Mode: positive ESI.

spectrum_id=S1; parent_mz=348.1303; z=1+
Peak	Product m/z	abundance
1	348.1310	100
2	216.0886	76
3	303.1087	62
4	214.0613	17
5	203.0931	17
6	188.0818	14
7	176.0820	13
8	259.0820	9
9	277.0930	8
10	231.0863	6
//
[M+H]+ of C15H17N5O5; probably Kinetin Riboside, OCC1OC(n2cnc3c(NCc4ccco4)ncnc32)C(O)C1O or a near isomer. It comes off at 25 s.
Candidates for C15H17N5O5 [M+H]+, with the chance of each: Kinetin Riboside, OCC1OC(n2cnc3c(NCc4ccco4)ncnc32)C(O)C1O: 0.47 | CC#Cc1nc(N)c2c(C(N)=O)cn(C3OC(CO)C(O)C3O)c2n1: 0.06 | something else: 0.47
Fragment ions: 176.0820: C9H10N3O+ | 188.0818: C10H10N3O+ | 203.0931: C10H11N4O+ | 214.0613: C11H8N3O2+ | 216.0886: C10H10N5O+ | 259.0820: C12H11N4O3+ | 277.0930: C12H13N4O4+ | 303.1087: C14H15N4O4+ | 348.1310: precursor

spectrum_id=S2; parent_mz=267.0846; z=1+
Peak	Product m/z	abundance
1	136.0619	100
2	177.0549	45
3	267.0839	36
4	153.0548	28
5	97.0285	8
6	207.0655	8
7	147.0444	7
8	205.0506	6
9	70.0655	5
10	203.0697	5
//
By mass alone: 153.0548 C8H9O3+, 136.0619 C5H6N5+, 97.0285 C5H5O2+, 70.0655 C4H8N+. It comes off at 26 s.

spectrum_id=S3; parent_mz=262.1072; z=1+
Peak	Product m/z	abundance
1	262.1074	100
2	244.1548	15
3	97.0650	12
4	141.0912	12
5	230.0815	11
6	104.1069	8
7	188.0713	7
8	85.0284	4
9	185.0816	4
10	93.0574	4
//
Ion formula probably C14H16NO4+. It comes off at 26 s.
Fragment ions: 85.0284: C4H5O2+ | 93.0574: C6H7N+• | 97.0650: C6H9O+ | 141.0912: C8H13O2+ | 185.0816: C9H13O4+ | 188.0713: C11H10NO2+ | 230.0815: C13H12NO3+ | 262.1074: precursor

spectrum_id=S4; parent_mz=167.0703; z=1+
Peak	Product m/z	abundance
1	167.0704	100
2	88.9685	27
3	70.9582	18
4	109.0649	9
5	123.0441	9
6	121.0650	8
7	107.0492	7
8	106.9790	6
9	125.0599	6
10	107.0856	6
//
Ion C9H11O3+, likely [M+H]+ of C9H10O3; structure open. It comes off at 27 s.

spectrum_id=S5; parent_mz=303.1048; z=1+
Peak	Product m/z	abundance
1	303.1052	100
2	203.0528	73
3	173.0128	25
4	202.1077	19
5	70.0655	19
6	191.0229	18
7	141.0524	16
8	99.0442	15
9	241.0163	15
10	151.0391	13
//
Neutral losses: C6H10O5 to 141.0524. By mass alone: 99.0442 C5H7O2+, 70.0655 C4H8N+. It comes off at 27 s.

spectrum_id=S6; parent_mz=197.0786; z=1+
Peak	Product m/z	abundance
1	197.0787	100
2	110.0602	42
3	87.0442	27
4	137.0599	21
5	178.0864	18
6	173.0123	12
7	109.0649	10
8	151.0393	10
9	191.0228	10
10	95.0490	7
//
Ion formula C8H14NaO4+; adduct and structure open. Another ion of the same compound would help confirm this. It comes off at 27 s.

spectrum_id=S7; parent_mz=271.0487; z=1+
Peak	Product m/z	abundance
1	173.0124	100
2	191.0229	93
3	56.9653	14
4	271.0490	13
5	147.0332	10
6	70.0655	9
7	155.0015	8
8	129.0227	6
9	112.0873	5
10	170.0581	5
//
Likely metal adduct ion. It comes off at 28 s.

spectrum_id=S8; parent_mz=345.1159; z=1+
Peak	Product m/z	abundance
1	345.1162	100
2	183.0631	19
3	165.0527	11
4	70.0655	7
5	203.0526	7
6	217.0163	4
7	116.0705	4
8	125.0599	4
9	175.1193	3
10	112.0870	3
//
Neutral losses: C6H10O5 to 183.0631, C6H12O6 to 165.0527. By mass alone: 125.0599 C7H9O2+, 116.0705 C5H10NO2+, 112.0870 C5H10N3+, 70.0655 C4H8N+. It comes off at 28 s.

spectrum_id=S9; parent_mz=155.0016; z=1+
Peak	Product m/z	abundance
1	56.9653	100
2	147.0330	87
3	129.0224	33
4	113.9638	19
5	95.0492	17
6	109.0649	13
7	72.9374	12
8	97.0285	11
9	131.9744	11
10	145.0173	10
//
Likely calcium adduct ion: CaC5H7O3+. It comes off at 28 s.

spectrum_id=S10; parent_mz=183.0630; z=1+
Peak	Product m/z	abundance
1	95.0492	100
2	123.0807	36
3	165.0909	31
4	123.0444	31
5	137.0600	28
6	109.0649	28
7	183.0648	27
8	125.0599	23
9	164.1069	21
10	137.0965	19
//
No confident match or formula. It comes off at 30 s.

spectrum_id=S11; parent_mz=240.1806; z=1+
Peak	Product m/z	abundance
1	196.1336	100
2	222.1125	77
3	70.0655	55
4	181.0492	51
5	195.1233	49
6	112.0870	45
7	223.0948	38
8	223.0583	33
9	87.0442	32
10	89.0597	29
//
Ion formula C10H26NO5+; adduct and structure open. This scan alone may not settle the call. It comes off at 30 s.

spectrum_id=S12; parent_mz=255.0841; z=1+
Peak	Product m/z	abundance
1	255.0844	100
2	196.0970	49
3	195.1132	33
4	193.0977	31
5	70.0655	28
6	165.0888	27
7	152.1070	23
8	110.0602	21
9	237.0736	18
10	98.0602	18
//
Neutral losses: H2O to 237.0736. By mass alone: 110.0602 C6H8NO+, 98.0602 C5H8NO+, 70.0655 C4H8N+. It comes off at 31 s.

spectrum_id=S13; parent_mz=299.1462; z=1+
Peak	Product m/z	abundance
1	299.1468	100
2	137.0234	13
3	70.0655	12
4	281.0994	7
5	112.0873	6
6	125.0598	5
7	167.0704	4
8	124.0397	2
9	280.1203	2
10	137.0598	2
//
By mass alone: 112.0873 C5H10N3+, 70.0655 C4H8N+. It comes off at 31 s.

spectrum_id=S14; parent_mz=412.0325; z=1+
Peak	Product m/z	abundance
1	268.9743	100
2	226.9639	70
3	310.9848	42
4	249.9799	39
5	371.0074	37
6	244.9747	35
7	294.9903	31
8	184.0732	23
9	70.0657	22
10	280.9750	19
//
Likely inorganic or metal-containing ion. It comes off at 31 s.

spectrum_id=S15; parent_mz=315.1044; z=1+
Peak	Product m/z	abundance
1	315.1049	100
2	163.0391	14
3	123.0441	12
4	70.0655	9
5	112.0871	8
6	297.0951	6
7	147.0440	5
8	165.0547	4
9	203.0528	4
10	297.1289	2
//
Neutral losses: H2O to 297.0951. Ranked ion formulas (unconfirmed): C10H15N6O6+, score 0.74. Top candidate: [M+H]+ of C10H14N6O6. Assuming C10H15N6O6+: main product ions: 297.0951 C10H13N6O5+, 112.0871 C5H10N3+, 70.0655 C4H8N+. It comes off at 32 s.

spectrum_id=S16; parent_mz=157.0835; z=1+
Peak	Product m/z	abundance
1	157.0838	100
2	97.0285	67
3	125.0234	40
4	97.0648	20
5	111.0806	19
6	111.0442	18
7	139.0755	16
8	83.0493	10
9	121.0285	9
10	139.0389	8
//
Ion formula probably C6H14NaO3+. This scan alone may not settle the call. It comes off at 32 s.

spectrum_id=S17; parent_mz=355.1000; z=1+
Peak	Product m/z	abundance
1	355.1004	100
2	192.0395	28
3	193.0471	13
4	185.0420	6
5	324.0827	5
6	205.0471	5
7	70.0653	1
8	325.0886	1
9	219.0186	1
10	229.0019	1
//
[M+Na]+ of C14H20O9; a weak lead is Leonuriside A, COc1cc(O)cc(OC)c1OC1OC(CO)C(O)C(O)C1O or something close to it. Class: Organooxygen compounds. It comes off at 32 s.
Candidates for C14H20O9 [M+Na]+, with the chance of each: Leonuriside A, COc1cc(O)cc(OC)c1OC1OC(CO)C(O)C(O)C1O: 0.32 | Koaburaside, COc1cc(OC2OC(CO)C(O)C(O)C2O)cc(OC)c1O: 0.16 | something else: 0.52
Fragment ions: 185.0420: C6H10NaO5+ | 192.0395: C8H9NaO4+• | 193.0471: C8H10NaO4+ | 205.0471: C9H10NaO4+ | 324.0827: C13H17NaO8+• | 355.1004: precursor

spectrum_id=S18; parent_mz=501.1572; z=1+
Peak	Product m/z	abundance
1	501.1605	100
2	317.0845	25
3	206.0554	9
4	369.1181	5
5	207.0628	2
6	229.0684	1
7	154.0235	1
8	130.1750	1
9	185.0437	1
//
[M+Na]+ of C20H30O13; a weak lead is COc1cc(OC)c(OC2OC(COC3OCC(O)(CO)C3O)C(O)C(O)C2O)c(OC)c1 or something close to it. Class: Organooxygen compounds. It comes off at 33 s.
Fragment ions: 185.0437: C8H9O5+ | 206.0554: C9H11NaO4+• | 207.0628: C9H12NaO4+ | 229.0684: C8H14NaO6+ | 317.0845: C11H18NaO9+ | 369.1181: C17H21O9+ | 501.1605: precursor

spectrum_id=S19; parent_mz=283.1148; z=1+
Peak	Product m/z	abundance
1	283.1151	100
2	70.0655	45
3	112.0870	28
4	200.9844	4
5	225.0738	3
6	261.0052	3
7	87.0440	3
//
By mass alone: 112.0870 C5H10N3+, 87.0440 C4H7O2+, 70.0655 C4H8N+. Ranked ion formulas (unconfirmed): C10H15N6O4+, score 0.32. It comes off at 33 s.

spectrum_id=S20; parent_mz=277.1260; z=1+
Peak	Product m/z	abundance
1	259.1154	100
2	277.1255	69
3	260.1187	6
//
Ion C10H22NaO7+, likely [M+Na]+ of C10H22O7; structure open. It comes off at 34 s.
Fragment ions: 259.1154: C10H20NaO6+ | 277.1255: precursor

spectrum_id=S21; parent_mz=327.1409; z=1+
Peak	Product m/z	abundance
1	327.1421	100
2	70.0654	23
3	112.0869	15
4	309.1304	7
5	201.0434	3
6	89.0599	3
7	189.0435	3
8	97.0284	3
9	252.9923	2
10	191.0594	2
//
Neutral losses: H2O to 309.1304. By mass alone: 112.0869 C5H10N3+, 97.0284 C5H5O2+, 89.0599 C4H9O2+, 70.0654 C4H8N+. Ranked ion formulas (unconfirmed): C12H19N6O5+, score 0.22. It comes off at 35 s.

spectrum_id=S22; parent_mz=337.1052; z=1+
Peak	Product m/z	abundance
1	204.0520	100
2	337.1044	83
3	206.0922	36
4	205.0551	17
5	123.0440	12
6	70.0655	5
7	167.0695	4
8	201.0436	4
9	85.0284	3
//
By mass alone: 123.0440 C7H7O2+, 70.0655 C4H8N+. It comes off at 35 s.

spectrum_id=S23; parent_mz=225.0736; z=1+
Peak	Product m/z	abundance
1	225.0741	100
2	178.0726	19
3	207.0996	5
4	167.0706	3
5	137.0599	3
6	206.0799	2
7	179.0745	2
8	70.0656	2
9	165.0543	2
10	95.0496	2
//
By mass alone: 95.0496 C6H7O+, 70.0656 C4H8N+. It comes off at 36 s.

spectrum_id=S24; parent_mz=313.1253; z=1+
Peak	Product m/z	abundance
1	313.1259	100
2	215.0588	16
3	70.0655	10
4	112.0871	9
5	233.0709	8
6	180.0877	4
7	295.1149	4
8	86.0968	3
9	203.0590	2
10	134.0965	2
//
Neutral losses: H2O to 295.1149. By mass alone: 134.0965 C9H12N+, 112.0871 C5H10N3+, 86.0968 C5H12N+, 70.0655 C4H8N+. It comes off at 36 s.

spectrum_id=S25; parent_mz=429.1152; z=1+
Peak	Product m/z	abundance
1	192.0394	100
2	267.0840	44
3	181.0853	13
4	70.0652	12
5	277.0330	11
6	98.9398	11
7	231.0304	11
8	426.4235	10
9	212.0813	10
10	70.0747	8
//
By mass alone: 70.0652 C4H8N+. It comes off at 37 s.

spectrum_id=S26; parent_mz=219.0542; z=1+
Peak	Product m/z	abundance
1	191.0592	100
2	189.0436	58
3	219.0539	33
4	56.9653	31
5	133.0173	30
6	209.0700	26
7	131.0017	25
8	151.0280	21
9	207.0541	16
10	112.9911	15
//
Likely calcium adduct ion: CaC7H15O5+. It comes off at 37 s.

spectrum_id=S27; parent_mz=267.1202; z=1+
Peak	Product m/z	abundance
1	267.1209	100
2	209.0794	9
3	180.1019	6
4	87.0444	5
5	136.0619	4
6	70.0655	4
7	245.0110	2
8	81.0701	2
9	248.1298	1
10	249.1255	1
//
By mass alone: 136.0619 C5H6N5+, 87.0444 C4H7O2+, 81.0701 C6H9+, 70.0655 C4H8N+. It comes off at 38 s.

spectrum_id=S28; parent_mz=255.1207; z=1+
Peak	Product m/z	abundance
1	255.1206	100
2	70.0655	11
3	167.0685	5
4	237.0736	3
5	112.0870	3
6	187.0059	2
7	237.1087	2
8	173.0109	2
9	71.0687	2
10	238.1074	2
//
By mass alone: 112.0870 C5H10N3+, 70.0655 C4H8N+. It comes off at 39 s.

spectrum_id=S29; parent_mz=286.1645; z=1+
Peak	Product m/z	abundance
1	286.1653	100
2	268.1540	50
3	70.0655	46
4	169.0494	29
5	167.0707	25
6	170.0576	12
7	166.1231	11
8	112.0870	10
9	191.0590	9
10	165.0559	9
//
Ion formula probably C14H24NO5+. It comes off at 40 s.
Fragment ions: 70.0655: C4H8N+ | 166.1231: C10H16NO+ | 167.0707: C9H11O3+ | 169.0494: C8H9O4+ | 170.0576: C8H10O4+• | 268.1540: C14H22NO4+ | 286.1653: precursor

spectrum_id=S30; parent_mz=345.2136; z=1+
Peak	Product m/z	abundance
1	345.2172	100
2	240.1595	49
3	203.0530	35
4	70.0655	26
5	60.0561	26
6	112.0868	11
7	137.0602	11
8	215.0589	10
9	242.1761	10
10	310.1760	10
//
Neutral losses: H2O + NH3 to 310.1760. By mass alone: 137.0602 C8H9O2+, 112.0868 C5H10N3+, 70.0655 C4H8N+. It comes off at 41 s.

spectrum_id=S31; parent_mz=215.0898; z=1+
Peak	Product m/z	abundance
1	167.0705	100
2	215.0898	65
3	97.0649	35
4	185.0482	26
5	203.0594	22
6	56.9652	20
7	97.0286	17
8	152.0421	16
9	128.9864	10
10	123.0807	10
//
Ion formula probably C8H16NaO5+. It comes off at 41 s.

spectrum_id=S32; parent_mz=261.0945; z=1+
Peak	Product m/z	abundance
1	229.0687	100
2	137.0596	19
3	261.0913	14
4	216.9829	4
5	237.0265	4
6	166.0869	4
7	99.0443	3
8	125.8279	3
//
Ion formula probably C9H18NaO7+. This scan alone may not settle the call. It comes off at 41 s.
Fragment ions: 137.0596: C8H9O2+ | 229.0687: C8H14NaO6+

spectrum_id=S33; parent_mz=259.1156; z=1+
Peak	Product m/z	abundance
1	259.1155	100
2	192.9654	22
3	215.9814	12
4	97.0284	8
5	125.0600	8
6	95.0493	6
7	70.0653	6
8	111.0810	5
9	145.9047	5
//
By mass alone: 95.0493 C6H7O+, 70.0653 C4H8N+. It comes off at 42 s.

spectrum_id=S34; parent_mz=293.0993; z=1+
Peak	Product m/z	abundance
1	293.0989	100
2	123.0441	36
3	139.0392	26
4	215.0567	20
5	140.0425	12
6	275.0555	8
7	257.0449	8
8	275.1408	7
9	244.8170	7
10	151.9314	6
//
By mass alone: 139.0392 C7H7O3+, 123.0441 C7H7O2+. It comes off at 42 s.

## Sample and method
MS platform: Q Exactive
Run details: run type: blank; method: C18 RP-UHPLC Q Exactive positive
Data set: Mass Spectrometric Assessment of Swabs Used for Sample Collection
Tags: Swab, metabolomics, GNPS, feces
